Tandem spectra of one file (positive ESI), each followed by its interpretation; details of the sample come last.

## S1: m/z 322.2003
strong (>30%): 129.0182 [C5H5O4+] 157.0133 185.0809 [C9H13O4+]
medium (5-30%): 139.0026 147.0288 203.0914 259.1539
weak (<5%): 111.0077 [C5H3O3+] 213.0758 231.0865
Result: Best ion formula, uncertain: C18H28NO4+. This scan alone may not settle the call. Observed at 8.8 min.

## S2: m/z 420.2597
strong (>30%): 111.0442 [C6H7O2+] 155.0705 [C8H11O3+] 173.0811 [C8H13O4+] 217.1073 [C10H17O5+] 403.1978
medium (5-30%): 83.0493 [C5H7O+] 129.0547 [C6H9O3+] 157.0133 [C6H5O5+] 169.0862 [C9H13O3+] 385.2027
Result: Best ion formula, uncertain: C20H38NO8+. Another ion of the same compound would help confirm this. Observed at 8.4 min.

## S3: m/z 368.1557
strong (>30%): 126.0552 [C6H8NO2+] 138.0552 [C7H8NO2+] 144.0658 [C6H10NO3+] 168.0657 [C8H10NO3+] 186.0763 [C8H12NO4+] 204.0869 [C8H14NO5+]
medium (5-30%): 84.0446 [C4H6NO+] 96.0444 [C5H6NO+] 98.0602 [C5H8NO+] 332.1345 [C14H22NO8+ (2 H2O lost)]
Result: [M+H]+ of C14H25NO10; a weak lead is CC(=O)NC1C(OC2OC(C)C(O)C(O)C2O)OC(CO)C(O)C1O or something close to it. Observed at 0.8 min.

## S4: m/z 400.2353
strong (>30%): 103.0391 [C4H7O3+] 117.0547 [C5H9O3+]
medium (5-30%): 87.0443 [C4H7O2+] 89.0599 [C4H9O2+] 133.0861 [C6H13O3+] 319.1547 [C18H23O5+ (C2H11NO2 lost)] 337.1656 [C18H25O6+ (C2H9NO lost)] 347.1494 365.1604 383.1709
Result: Best ion formula, uncertain: C20H34NO7+. This scan alone may not settle the call. Observed at 5.8 min.

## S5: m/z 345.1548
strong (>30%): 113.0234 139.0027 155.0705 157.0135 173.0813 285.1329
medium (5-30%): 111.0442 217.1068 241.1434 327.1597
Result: The ion at 173.0813 would be the monomer if this is a proton-bound dimer. Tentative formulas, best first: C16H25O8+ (79% of fragment height). If right, neutral C16H24O8, [M+H]+. Assuming C16H25O8+: assigned ions: 285.1329 C14H21O6+, 241.1434 C13H21O4+, 217.1068 C10H17O5+, 173.0813 C8H13O4+, 157.0135 C6H5O5+, 155.0705 C8H11O3+, 113.0234 C5H5O3+, 111.0442 C6H7O2+. Mass differences fit C2H4O2 to 285.1329. Observed at 7.6 min.

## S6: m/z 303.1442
strong (>30%): 129.0184 [C5H5O4+] 157.0134 [C6H5O5+] 183.0654 [C9H11O4+] 185.0812 [C9H13O4+]
medium (5-30%): 139.0027 147.0289 [C5H7O5+] 243.1380 257.1544 285.1493 285.1855
Result: Likely formula C14H22O7 ([M+H]+, ion C14H23O7+). Observed at 7.3 min.

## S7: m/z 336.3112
strong (>30%): 89.0599 133.0862 151.0967 [C6H15O4+] 301.1440 319.1548
medium (5-30%): 101.0598 [C5H9O2+] 255.1386 273.1495 301.1800 319.2848 [C18H39O4+ (NH3 lost)]
Result: Likely Triethylene Glycol Monododecyl Ether, CCCCCCCCCCCCOCCOCCOCCO or a close isomer (C18H38O4, [M+NH4]+). Class: Organooxygen compounds. Observed at 7.6 min.
Candidates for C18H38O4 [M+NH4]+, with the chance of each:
- Triethylene Glycol Monododecyl Ether, CCCCCCCCCCCCOCCOCCOCCO, p=37%
- not listed, p=63%

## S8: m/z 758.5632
strong (>30%): 758.5629 [precursor]
medium (5-30%): 89.0597 [C4H9O2+] 114.0914 [C6H12NO+] 240.2689 [C16H34N+] 388.3424 [C22H46NO4+] 432.3688 [C24H50NO5+] 476.3947 [C26H54NO6+] 520.4219 [C28H58NO7+] 564.4487 [C30H62NO8+] 608.4753 [C32H66NO9+]
Result: Best ion formula, uncertain: C38H80NO13+. Observed at 9.0 min.
Candidates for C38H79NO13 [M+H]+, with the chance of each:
- CCCCCCCCCCCCN(CCOCCOCCOCCOCCO)CCOCCOCCOCCOCCOCCOCCOCCO (in silico), p=9%
- CCCCCCCCCCCCN(CCOCCOCCOCCOCCOCCO)CCOCCOCCOCCOCCOCCOCCO (in silico), p=5%
- not listed, p=86%

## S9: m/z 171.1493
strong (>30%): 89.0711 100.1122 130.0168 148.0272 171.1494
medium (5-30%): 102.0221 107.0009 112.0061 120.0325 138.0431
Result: Composition C9H19N2O+; not identified further. This scan alone may not settle the call. Much of the strong signal is not assigned to this ion. Observed at 0.5 min.

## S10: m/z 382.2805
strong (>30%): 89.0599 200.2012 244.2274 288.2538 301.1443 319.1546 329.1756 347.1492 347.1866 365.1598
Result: Composition C18H40NO7+; not identified further. This scan alone may not settle the call. Much of the strong signal is not assigned to this ion. Observed at 6.8 min.

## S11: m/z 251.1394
strong (>30%): 251.1400 [precursor]
medium (5-30%): 146.0602 [C9H8NO+] 180.1020 [C10H14NO2+ (C3H5NO lost)] 233.0940
weak (<5%): 88.0394 [C3H6NO2+] 113.0597 [C6H9O2+] 119.0604 [C7H7N2+] 162.0915 [C10H12NO+ (C3H7NO2 lost)] 207.1116 233.1310
Result: Best ion formula, uncertain: C13H19N2O3+. Observed at 0.9 min.

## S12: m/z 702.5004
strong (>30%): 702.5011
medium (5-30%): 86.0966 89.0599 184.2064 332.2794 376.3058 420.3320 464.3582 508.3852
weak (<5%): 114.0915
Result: Tentative formulas, best first: C34H72NO13+ (93% of fragment height). Low-mass fragments fit 114.0915 C6H12NO+, 89.0599 C4H9O2+, 86.0966 C5H12N+. Commonly read as 89.0599 (polyethylene glycol unit), 86.0966 (leucine or isoleucine immonium), though other structures fit. Observed at 6.8 min.

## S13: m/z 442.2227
strong (>30%): 171.0807 [C12H11O+] 325.1590 [C24H21O+] 335.1435 353.1542 [C25H21O2+ (H11NO4 lost)]
medium (5-30%): 157.0651 [C11H9O+] 209.0966 [C15H13O+] 297.1641 [C23H21+] 307.1486 [C24H19+] 317.1329 371.1637 [C25H23O3+ (H9NO3 lost)]
Result: Likely formula C25H28O6 ([M+NH4]+, ion C25H32NO6+). Observed at 8.6 min.

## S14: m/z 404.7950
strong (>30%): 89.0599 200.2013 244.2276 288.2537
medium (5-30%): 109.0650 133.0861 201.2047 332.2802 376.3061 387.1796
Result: Low-mass fragments fit 133.0861 C6H13O3+, 109.0650 C7H9O+, 89.0599 C4H9O2+. Commonly read as 133.0861 (polyethylene glycol unit), 89.0599 (polyethylene glycol unit), though other structures fit. Observed at 6.9 min.

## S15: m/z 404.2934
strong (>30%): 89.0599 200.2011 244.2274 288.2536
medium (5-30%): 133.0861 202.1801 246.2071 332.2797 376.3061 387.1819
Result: Low-mass fragments fit 133.0861 C6H13O3+, 89.0599 C4H9O2+. Commonly read as 133.0861 (polyethylene glycol unit), 89.0599 (polyethylene glycol unit), though other structures fit. Observed at 6.9 min.

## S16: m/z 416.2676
strong (>30%): 89.0599 [C4H9O2+] 133.0861 [C6H13O3+] 151.0967 [C6H15O4+] 319.2848 [C18H39O4+ (H3NO3S lost)]
medium (5-30%): 85.1014 [C6H13+] 303.1600 331.1552 335.1866 363.1815 381.1969
Result: [M+NH4]+ of C18H38O7S; a weak lead is 2-[2-(2-dodecoxyethoxy)ethoxy]ethyl hydrogen sulfate, CCCCCCCCCCCCOCCOCCOCCOS(=O)(=O)O or something close to it. Observed at 7.3 min.
Candidates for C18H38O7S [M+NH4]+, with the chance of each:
- 2-[2-(2-dodecoxyethoxy)ethoxy]ethyl hydrogen sulfate, CCCCCCCCCCCCOCCOCCOCCOS(=O)(=O)O, p=34%
- not listed, p=66%

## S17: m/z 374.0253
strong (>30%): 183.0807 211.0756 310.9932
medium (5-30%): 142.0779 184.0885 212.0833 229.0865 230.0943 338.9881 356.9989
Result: Tentative formulas, best first: C18H13ClNO4S+ (94% of fragment height). Assuming C18H13ClNO4S+: assigned ions: 356.9989 C18H10ClO4S+, 310.9932 C17H8ClO2S+, 211.0756 C14H11O2+, 183.0807 C13H11O+. Mass differences fit NH3 to 356.9989. Observed at 7.3 min.

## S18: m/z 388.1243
strong (>30%): 289.1074 307.0817 [C15H15O7+ (CH7NO3 lost)] 307.1182 317.1024 325.0926 [C15H17O8+ (CH5NO2 lost)] 335.0763 [C16H15O8+ (2 H2O + NH3 lost)] 335.1132 353.0872 [C16H17O9+ (H2O + NH3 lost)] 353.1243 371.0984 [C16H19O10+ (NH3 lost)]
Result: Likely formula C16H18O10 ([M+NH4]+, ion C16H22NO10+). Observed at 2.4 min.

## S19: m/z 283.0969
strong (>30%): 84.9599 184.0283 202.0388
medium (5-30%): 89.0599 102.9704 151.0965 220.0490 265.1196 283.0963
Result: Reads as calcium adduct ion (CaC11H19N2O4+). Observed at 1.5 min.

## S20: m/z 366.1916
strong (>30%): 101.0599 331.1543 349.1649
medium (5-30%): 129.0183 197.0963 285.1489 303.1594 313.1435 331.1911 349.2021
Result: Tentative formulas, best first: C19H28NO6+ (87% of fragment height). If right, neutral C19H24O6, [M+NH4]+. Assuming C19H28NO6+: main product ions: 349.1649 C19H25O6+, 331.1543 C19H23O5+, 313.1435 C19H21O4+, 303.1594 C18H23O4+, 285.1489 C18H21O3+, 197.0963 C14H13O+, 129.0183 C5H5O4+, 101.0599 C5H9O2+. Mass differences fit NH3 to 349.1649, H2O + NH3 to 331.1543. Observed at 7.4 min.

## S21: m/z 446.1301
strong (>30%): 100.0757 347.0776 [C17H15O8+ (CH9NO4 lost)] 365.0856 393.0834 [C18H17O10+ (2 H2O + NH3 lost)] 393.1281 [C15H23NO11+•] 411.0941 [C18H19O11+ (H2O + NH3 lost)]
medium (5-30%): 347.1144 375.1104 383.0947 411.1339
Result: Best ion formula, uncertain: C18H24NO12+. Observed at 1.7 min.

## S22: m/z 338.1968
strong (>30%): 338.1964 [precursor]
medium (5-30%): 160.0970 [C7H14NO3+] 320.1170
weak (<5%): 98.0600 [C5H8NO+] 99.0443 [C5H7O2+] 111.0442 [C6H7O2+] 174.1129 [C8H16NO3+] 293.1139 321.1060 321.1433
Result: Best ion formula, uncertain: C18H28NO5+. This scan alone may not settle the call. Observed at 0.7 min.
Candidates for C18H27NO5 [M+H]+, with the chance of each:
- Propanidid, CCCOC(=O)Cc1ccc(OCC(=O)N(CC)CC)c(OC)c1, p=17%
- not listed, p=83%

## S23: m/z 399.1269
strong (>30%): 89.0599 [C4H9O2+] 99.0442 [C5H7O2+] 339.1060 [C14H20NaO8+ (C2H4O2 lost)] 399.1279 [precursor]
medium (5-30%): 100.0476 119.0856 [C9H11+] 133.0861 [C6H13O3+] 311.1096 [C13H20NaO7+ (C3H4O3 lost)] 364.1852 382.2000
Result: Best ion formula, uncertain: C16H24NaO10+. Observed at 7.1 min.

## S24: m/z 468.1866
strong (>30%): 341.1388 [C20H21O5+] 369.1330 [C21H21O6+ (CH9NO4 lost)] 369.1708 387.1438 [C21H23O7+ (CH7NO3 lost)] 405.1549 [C21H25O8+ (CH5NO2 lost)] 415.1302 415.1877 433.1424 433.1932 451.1559
Result: Likely formula C22H26O10 ([M+NH4]+, ion C22H30NO10+). Observed at 5.0 min.

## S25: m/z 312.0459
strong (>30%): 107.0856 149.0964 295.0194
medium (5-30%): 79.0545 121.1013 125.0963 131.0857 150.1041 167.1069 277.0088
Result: Tentative formulas, best first: C13H15NO4PS+ (91% of fragment height); C14H15ClNO3S+ (91% of fragment height). Assuming C13H15NO4PS+: main product ions: 295.0194 C13H12O4PS+, 277.0088 C13H10O3PS+, 149.0964 C10H13O+, 131.0857 C10H11+, 121.1013 C9H13+, 107.0856 C8H11+, 79.0545 C6H7+. Mass differences fit NH3 to 295.0194, H2O + NH3 to 277.0088. Observed at 6.3 min.

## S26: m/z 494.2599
strong (>30%): 115.0755 [C6H11O2+] 129.0184 [C5H5O4+]
medium (5-30%): 87.0443 [C4H7O2+] 96.0809 117.0547 [C5H9O3+] 157.0135 [C6H5O5+] 185.0812 [C9H13O4+] 217.0349 [C8H9O7+] 273.0972 [C12H17O7+] 285.1325
Result: Best ion formula, uncertain: C22H40NO11+. Observed at 7.9 min.

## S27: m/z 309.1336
strong (>30%): 197.0812 [C10H13O4+] 199.0758 [C13H11O2+] 217.0866 [C13H13O3+ (C3H8O3 lost)] 231.1019 [C14H15O3+ (C2H6O3 lost)] 246.1576 263.1277 [C15H19O4+ (CH2O2 lost)] 274.1522 291.1235 [C16H19O5+ (H2O lost)] 291.1956 292.1629
Result: Likely formula C16H20O6 ([M+H]+, ion C16H21O6+). Observed at 7.5 min.

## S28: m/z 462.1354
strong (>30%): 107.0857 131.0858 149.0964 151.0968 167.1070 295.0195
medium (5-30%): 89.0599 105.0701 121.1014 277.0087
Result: Low-mass fragments fit 167.1070 C10H15O2+, 151.0968 C6H15O4+, 149.0964 C10H13O+, 131.0858 C10H11+, 121.1014 C9H13+, 107.0857 C8H11+, 105.0701 C8H9+, 89.0599 C4H9O2+. Commonly read as 89.0599 (polyethylene glycol unit), though other structures fit. Observed at 7.6 min.

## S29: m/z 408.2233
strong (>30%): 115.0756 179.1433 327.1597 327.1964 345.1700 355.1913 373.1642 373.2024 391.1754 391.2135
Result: Likely formula C18H30O9 ([M+NH4]+, ion C18H34NO9+). Much of the strong signal is not assigned to this ion. Observed at 7.6 min.

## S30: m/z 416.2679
strong (>30%): 89.0599 [C4H9O2+] 133.0861 [C6H13O3+] 151.0967 [C6H15O4+] 319.2848 [C18H39O4+ (H3NO3S lost)]
medium (5-30%): 85.1014 [C6H13+] 107.0704 [C4H11O3+] 381.2337
weak (<5%): 257.2479 [C16H33O2+]
Result: [M+NH4]+ of C18H38O7S; a weak lead is 2-[2-(2-dodecoxyethoxy)ethoxy]ethyl hydrogen sulfate, CCCCCCCCCCCCOCCOCCOCCOS(=O)(=O)O or something close to it. Observed at 7.7 min.
Candidates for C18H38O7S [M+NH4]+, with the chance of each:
- 2-[2-(2-dodecoxyethoxy)ethoxy]ethyl hydrogen sulfate, CCCCCCCCCCCCOCCOCCOCCOS(=O)(=O)O, p=47%
- not listed, p=53%

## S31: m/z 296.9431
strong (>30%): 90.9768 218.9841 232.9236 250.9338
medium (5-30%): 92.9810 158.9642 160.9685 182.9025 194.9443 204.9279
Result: Reads as inorganic or metal-containing ion. Observed at 0.6 min.

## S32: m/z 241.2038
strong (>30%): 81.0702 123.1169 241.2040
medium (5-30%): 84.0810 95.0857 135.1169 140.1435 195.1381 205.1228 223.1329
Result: Low-mass fragments fit 140.1435 C9H18N+, 84.0810 C5H10N+. Commonly read as 84.0810 (lysine or pipecolate immonium), though other structures fit. Observed at 6.5 min.

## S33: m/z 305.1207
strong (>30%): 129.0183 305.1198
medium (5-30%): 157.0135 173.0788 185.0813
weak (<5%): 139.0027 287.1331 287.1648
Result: Tentative formulas, best first: C11H22NaO8+ (76% of fragment height). Mass differences fit C5H8O4 to 173.0788. Observed at 1.3 min.

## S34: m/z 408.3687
strong (>30%): 101.0599 [C5H9O2+]
medium (5-30%): 89.0600 129.0184 133.0861 187.0970 327.1964 363.3110 [C20H43O5+ (C2H7N lost)] 373.2014 391.1672 391.2180
Result: Best ion formula, uncertain: C22H50NO5+. The call may need more than this one scan. Observed at 8.7 min.
Candidates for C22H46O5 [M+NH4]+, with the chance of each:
- 2-[2-[2-(2-tetradecoxyethoxy)ethoxy]ethoxy]ethanol, CCCCCCCCCCCCCCOCCOCCOCCOCCO, p=18%
- not listed, p=82%

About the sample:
Source given for the study: environmental samples
Acquired on: Q Exactive
Preparation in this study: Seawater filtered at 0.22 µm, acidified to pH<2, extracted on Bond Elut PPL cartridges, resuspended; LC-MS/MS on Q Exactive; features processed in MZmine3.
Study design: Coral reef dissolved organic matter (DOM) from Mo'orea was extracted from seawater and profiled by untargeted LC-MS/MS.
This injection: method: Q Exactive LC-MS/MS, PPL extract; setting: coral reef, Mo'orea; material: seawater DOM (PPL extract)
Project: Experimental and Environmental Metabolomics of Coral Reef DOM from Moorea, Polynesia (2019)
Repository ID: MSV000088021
